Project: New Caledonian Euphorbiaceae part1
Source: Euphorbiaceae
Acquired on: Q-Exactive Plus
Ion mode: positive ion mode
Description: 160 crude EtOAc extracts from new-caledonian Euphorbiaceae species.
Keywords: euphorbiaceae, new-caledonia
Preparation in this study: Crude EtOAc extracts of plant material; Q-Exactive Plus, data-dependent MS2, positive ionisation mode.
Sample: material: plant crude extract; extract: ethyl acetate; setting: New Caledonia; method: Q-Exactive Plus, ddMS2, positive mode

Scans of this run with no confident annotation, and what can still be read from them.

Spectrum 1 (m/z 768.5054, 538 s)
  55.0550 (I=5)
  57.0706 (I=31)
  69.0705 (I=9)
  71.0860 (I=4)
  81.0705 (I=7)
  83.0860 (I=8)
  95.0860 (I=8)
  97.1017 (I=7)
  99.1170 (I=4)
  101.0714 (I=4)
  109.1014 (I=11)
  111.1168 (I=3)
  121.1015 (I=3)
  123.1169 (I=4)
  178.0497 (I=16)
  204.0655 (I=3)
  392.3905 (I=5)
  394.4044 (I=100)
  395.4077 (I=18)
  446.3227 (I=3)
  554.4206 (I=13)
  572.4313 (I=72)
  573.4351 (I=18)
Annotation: Low-mass fragments fit 109.1014 C8H13+, 97.1017 C7H13+, 95.0860 C7H11+, 83.0860 C6H11+, 81.0705 C6H9+, 69.0705 C5H9+, 57.0706 C4H9+, 55.0550 C4H7+.

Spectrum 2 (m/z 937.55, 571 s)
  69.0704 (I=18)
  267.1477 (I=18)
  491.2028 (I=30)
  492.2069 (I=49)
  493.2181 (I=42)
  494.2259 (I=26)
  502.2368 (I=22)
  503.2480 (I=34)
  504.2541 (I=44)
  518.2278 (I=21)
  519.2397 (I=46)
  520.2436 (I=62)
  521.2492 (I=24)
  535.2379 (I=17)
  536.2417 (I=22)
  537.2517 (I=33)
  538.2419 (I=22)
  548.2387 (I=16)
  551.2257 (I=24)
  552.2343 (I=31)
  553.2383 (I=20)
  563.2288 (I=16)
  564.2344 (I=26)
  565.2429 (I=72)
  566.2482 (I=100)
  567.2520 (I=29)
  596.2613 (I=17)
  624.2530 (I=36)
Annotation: Low-mass fragments fit 69.0704 C5H9+.

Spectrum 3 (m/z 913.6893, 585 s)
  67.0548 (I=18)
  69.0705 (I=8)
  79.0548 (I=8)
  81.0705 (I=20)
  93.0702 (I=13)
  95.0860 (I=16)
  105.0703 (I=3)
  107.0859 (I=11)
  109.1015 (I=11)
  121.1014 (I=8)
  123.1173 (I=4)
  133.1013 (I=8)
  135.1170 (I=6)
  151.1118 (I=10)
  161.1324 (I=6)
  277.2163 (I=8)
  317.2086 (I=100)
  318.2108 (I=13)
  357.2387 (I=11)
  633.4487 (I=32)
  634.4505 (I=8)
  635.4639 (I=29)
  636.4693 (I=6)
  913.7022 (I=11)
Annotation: Low-mass fragments fit 161.1324 C12H17+, 151.1118 C10H15O+, 109.1015 C8H13+, 107.0859 C8H11+, 95.0860 C7H11+, 93.0702 C7H9+, 81.0705 C6H9+, 79.0548 C6H7+, 69.0705 C5H9+, 67.0548 C5H7+.
